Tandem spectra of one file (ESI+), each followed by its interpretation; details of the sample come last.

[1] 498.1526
185.083,1000(C9H13O4+) 153.055,173(C8H9O3+) 209.082,145(C11H13O4+) 186.087,116 283.154,91 154.062,90 227.091,71 337.110,67 194.059,57 317.096,55 471.116,55 115.037,53 170.060,52 197.080,51
ID: Ion formula probably C19H29N3NaO9S+. This ion alone may not settle the call. Retention time: 152 s.

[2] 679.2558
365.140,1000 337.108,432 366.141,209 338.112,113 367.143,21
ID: Ranked ion formulas (unconfirmed): C40H39O10+ 0.14; C33H43O15+ 0.09. Retention time: 165 s.

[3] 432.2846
133.087,1000(C6H13O3+ from *CCOCCOCCO) 89.060,921(C4H9O2+ from *CCOCCO) 177.114,410(C8H17O4+ from *CCOCCOCCOCCO) 415.259,281(C18H39O10+ (NH3 lost)) 249.066,260 231.055,146 89.038,88(C7H5+)
ID: Likely Nonaethylene glycol, OCCOCCOCCOCCOCCOCCOCCOCCOCCO (C18H38O10, [M+NH4]+). Likely class: Organooxygen compounds. Retention time: 179 s.
Ranked candidates for C18H38O10 [M+NH4]+: 0.89 Nonaethylene glycol, OCCOCCOCCOCCOCCOCCOCCOCCOCCO; 0.11 other

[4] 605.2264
605.226,1000(C28H38NaO13+ (precursor)) 365.142,155 291.123,92 337.103,79(C18H18NaO5+) 445.188,45 249.117,44 323.154,25 293.140,25(C16H21O5+) 181.052,24 267.161,23(C15H23O4+) 250.118,19 603.208,18 261.115,17(C15H17O4+) 265.147,17(C15H21O4+)
ID: Ion formula probably C28H38NaO13+. Retention time: 188 s.
Ranked candidates for C28H38O13 [M+Na]+: 0.21 Lyoniresinol 9'-glucoside, COc1cc(C2c3c(cc(OC)c(O)c3OC)CC(CO)C2COC2OC(CO)C(O)C(O)C2O)cc(OC)c1O; 0.79 other

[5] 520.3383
133.085,1000(C6H13O3+) 337.108,784 177.114,487(C8H17O4+) 89.060,353(C4H9O2+) 283.153,350(C15H23O5+) 503.321,342 307.156,258 281.142,255 261.110,250(C15H17O4+) 181.057,247 263.093,237(C14H15O5+) 291.122,237 249.116,232 215.028,229
ID: Ion formula C22H50NO12+; adduct and structure open. Likely class: Organooxygen compounds. A better scan would help confirm this. Retention time: 195 s.

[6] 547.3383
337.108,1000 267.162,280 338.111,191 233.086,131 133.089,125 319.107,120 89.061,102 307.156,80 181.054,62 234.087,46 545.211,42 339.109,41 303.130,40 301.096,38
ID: Ion formula C24H51O13+; adduct and structure open. Some main peaks are unassigned, so the spectrum may be mixed. Retention time: 200 s.

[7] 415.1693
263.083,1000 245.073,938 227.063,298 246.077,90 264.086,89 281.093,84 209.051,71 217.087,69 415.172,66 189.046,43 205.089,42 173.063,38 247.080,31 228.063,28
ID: Ranked ion formulas (unconfirmed): C22H27N2O4S+ 0.51. If right, neutral C22H26N2O4S, [M+H]+. If C22H27N2O4S+: assigned ions: 245.073 C13H13N2OS+, 217.087 C13H13O3+, 205.089 C9H17O3S+. Retention time: 212 s.

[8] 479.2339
107.050,1000(C7H7O+) 187.114,419 133.066,308(C9H9O+) 281.156,162(C19H21O2+) 147.083,154 161.099,107 149.061,107(C9H9O2+) 108.053,83 145.068,63 188.117,56 282.166,56 173.063,49 299.167,42(C19H23O3+) 148.087,41
ID: Tentatively OCC1OC(OC(CCc2ccc(O)cc2)CC(O)CCc2ccc(O)cc2)C(O)C(O)C1O or a related isomer (C25H34O9, [M+H]+). A better scan would help confirm this. Retention time: 218 s.
Ranked candidates for C25H34O9 [M+H]+: 0.56 OCC1OC(OC(CCc2ccc(O)cc2)CC(O)CCc2ccc(O)cc2)C(O)C(O)C1O; 0.04 OCC1OC(OC(CCCCc2ccc(O)c(O)c2)CCc2ccc(O)cc2)C(O)C(O)C1O; 0.40 other

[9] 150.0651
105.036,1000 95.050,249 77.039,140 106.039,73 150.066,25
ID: Ion formula probably C7H8N3O+. A better scan would help confirm this. Some main peaks are unassigned, so the spectrum may be mixed. Retention time: 221 s.

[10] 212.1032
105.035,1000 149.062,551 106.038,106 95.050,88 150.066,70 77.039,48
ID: Ranked ion formulas (unconfirmed): C9H14N3O3+ 0.83. If right, neutral C9H13N3O3, [M+H]+. If C9H14N3O3+: fragment formulas: 105.035 C7H5O+, 95.050 C6H7O+, 77.039 C6H5+. Retention time: 224 s.

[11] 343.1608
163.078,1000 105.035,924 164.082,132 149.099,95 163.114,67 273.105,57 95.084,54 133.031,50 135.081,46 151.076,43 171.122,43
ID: Ranked ion formulas (unconfirmed): C18H23N4OS+ 0.12. Retention time: 236 s.

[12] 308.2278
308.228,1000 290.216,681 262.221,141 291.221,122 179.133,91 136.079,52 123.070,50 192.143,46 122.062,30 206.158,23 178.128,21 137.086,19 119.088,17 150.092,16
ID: Neutral losses: H2O to 290.216, CH2O2 to 262.221. Retention time: 255 s.

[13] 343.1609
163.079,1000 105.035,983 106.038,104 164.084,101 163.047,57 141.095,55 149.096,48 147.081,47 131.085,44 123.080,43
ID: Ion formula probably C18H20FN4O2+. A better scan would help confirm this. Retention time: 265 s.

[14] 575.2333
337.111,1000(C20H17O5+) 261.114,340(C15H17O4+) 338.115,183 365.143,109 262.119,44 335.187,24 366.145,24 339.118,23
ID: Ion formula probably C31H36NaO9+. A better scan would help confirm this. Retention time: 267 s.

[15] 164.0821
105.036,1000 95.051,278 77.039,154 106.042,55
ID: Ion formula probably C8H10N3O+. Some main peaks are unassigned, so the spectrum may be mixed. Retention time: 271 s.

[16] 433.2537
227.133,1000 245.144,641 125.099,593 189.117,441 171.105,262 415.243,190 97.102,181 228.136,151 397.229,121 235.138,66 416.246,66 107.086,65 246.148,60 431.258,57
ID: Neutral losses: H2O to 415.243, 2 H2O to 397.229. Small ions: 107.086 C8H11+, 97.102 C7H13+. Retention time: 291 s.

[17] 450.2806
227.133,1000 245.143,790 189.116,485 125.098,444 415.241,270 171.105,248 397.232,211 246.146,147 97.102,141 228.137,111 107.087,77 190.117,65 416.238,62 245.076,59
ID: Neutral losses: H2O + NH3 to 415.241. Small ions: 107.087 C8H11+, 97.102 C7H13+. Retention time: 293 s.

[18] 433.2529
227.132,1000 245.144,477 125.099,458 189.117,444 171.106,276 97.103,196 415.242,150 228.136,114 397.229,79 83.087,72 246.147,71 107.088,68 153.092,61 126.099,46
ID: Neutral losses: H2O to 415.242. Small ions: 107.088 C8H11+, 97.103 C7H13+, 83.087 C6H11+. Retention time: 294 s.

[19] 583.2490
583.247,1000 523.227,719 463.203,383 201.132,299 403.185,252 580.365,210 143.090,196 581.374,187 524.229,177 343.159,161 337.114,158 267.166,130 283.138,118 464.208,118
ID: Neutral losses: C2H4O2 to 523.227, C6H12O6 to 403.185. Retention time: 303 s.

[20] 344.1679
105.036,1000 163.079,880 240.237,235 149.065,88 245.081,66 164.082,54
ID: Ranked ion formulas (unconfirmed): C20H26NO2S+ 0.31. Retention time: 316 s.

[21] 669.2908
669.290,1000(C34H46NaO12+ (precursor)) 609.266,599(C32H42NaO10+ (C2H4O2 lost)) 549.240,292(C28H37O11+) 227.148,224 610.271,213 489.224,202(C28H34NaO6+) 337.116,171(C13H21O10+) 429.197,140 371.219,113 550.246,111 287.172,102 667.386,97 169.105,89 409.173,85
ID: Ion formula probably C34H46NaO12+. Retention time: 323 s.

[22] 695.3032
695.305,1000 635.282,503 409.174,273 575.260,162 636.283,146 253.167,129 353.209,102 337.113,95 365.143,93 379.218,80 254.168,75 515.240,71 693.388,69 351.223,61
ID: Neutral losses: C2H4O2 to 635.282, C6H12O6 to 515.240. Retention time: 331 s.

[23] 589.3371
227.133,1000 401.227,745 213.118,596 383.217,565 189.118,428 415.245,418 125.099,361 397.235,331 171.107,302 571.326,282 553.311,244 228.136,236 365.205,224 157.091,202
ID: Neutral losses: H2O to 571.326. Retention time: 337 s.

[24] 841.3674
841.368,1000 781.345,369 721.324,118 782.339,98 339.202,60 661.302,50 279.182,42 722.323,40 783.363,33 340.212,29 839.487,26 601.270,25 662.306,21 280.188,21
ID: Neutral losses: C2H4O2 to 781.345, C6H12O6 to 661.302. Retention time: 340 s.

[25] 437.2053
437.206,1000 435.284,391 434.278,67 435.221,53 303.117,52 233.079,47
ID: Ion formula probably C23H30N2NaO5+. This ion alone may not settle the call. Retention time: 349 s.

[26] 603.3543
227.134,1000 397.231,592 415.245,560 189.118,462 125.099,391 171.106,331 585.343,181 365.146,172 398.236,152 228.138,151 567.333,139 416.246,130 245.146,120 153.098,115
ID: Neutral losses: H2O to 585.343, 2 H2O to 567.333. Retention time: 350 s.

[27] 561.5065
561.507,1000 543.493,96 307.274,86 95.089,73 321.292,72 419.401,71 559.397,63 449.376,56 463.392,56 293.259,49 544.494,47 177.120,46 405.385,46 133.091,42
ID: Neutral losses: H2O to 543.493. Retention time: 411 s.

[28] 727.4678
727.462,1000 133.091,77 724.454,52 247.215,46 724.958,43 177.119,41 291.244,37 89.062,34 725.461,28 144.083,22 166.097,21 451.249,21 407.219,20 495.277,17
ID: Ion formula probably C37H68NaO12+. This ion alone may not settle the call. Retention time: 415 s.

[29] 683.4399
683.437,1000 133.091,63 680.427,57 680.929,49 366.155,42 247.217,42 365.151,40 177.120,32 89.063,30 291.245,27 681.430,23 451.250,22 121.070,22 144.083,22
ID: Ion formula probably C35H64NaO11+. A better scan would help confirm this. Retention time: 417 s.

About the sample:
Organism or sample type: Homo sapiens
Acquired on: maXis
Preparation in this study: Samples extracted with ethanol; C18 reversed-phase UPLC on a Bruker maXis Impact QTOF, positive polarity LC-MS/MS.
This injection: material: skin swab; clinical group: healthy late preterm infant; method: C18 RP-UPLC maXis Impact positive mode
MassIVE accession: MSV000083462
